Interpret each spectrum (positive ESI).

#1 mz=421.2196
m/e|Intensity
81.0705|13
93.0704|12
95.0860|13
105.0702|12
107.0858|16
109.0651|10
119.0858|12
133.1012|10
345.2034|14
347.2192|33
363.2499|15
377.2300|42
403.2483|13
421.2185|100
Ion formula probably C21H34NaO7+. Another ion of the same compound would help confirm this. Elutes at 9.8 min.
Peak formulas, by exact mass: 421.2185 C21H34NaO7+ precursor; 377.2300 C20H34NaO5+; 347.2192 C19H32NaO4+; 345.2034 C19H30NaO4+; 133.1012 C10H13+; 119.0858 C9H11+; 109.0651 C7H9O+; 107.0858 C8H11+; 105.0702 C8H9+; 95.0860 C7H11+; 93.0704 C7H9+; 81.0705 C6H9+

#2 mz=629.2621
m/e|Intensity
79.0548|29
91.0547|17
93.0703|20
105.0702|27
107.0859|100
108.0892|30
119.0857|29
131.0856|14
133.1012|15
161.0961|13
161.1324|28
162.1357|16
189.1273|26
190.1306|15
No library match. Formula: undetermined. Small ions: 161.1324 C12H17+, 161.0961 C11H13O+, 133.1012 C10H13+, 131.0856 C10H11+, 119.0857 C9H11+, 107.0859 C8H11+, 105.0702 C8H9+, 93.0703 C7H9+, 91.0547 C7H7+, 79.0548 C6H7+. Elutes at 9.8 min.

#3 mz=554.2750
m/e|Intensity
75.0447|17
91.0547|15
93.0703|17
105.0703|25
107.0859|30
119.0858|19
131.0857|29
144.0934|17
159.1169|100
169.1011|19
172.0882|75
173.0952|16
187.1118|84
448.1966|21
Ion formula probably C31H40NO8+. Elutes at 9.8 min.
Peak formulas, by exact mass: 448.1966 C23H30NO8+; 187.1118 C13H15O+; 172.0882 C12H12O+•; 169.1011 C13H13+; 159.1169 C12H15+; 144.0934 C11H12+•; 131.0857 C10H11+; 119.0858 C9H11+; 107.0859 C8H11+; 105.0703 C8H9+; 93.0703 C7H9+; 91.0547 C7H7+; 75.0447 C3H7O2+
Structure candidates for C31H39NO8 [M+H]+, most likely first: 0.24 divergolide E, CCC1C=CC(C(O)C=C(C)C)OC(=O)C(C)=CCC(=O)Nc2cc(O)cc3c2OC2(CC1)CC(=O)C(C)C3O2; 0.03 divergolide H, CCC1C=CC(O)C(C=C(C)C)OC(=O)C(C)=CCC(=O)Nc2cc(O)cc3c2OC2(CC1)CC(=O)C(C)C3O2; 0.73 other

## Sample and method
Organism listed for the study: Streptomyces
MS platform: Q Exactive
Sample: genotype: wild type; medium: MYM; extract: methanol
Title: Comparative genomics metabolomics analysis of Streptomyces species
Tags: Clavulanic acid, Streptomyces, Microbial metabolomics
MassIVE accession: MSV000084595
